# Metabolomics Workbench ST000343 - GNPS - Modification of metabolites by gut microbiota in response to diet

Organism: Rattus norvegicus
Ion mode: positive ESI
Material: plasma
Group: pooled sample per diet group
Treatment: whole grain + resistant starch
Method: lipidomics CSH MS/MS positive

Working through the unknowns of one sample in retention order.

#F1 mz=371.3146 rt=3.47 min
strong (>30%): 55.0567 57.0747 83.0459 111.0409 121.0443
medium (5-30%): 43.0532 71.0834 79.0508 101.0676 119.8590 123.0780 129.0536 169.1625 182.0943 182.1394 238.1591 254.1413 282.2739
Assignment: Ion formula C22H43O4+; adduct and structure open. A better scan would help confirm this. Some main peaks are unassigned, so the spectrum may be mixed.

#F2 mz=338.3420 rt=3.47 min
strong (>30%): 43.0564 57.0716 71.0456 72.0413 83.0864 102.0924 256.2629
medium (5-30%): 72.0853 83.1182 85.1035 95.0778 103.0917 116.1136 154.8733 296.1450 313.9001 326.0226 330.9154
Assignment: Ion formula probably C22H44NO+. Some main peaks are unassigned, so the spectrum may be mixed.

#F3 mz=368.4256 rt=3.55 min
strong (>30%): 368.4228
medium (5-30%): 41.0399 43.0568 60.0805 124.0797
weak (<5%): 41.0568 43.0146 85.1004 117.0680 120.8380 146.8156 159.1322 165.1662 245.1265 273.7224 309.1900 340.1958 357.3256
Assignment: Ion C25H54N+, likely [M]+ of C25H54N; structure open.
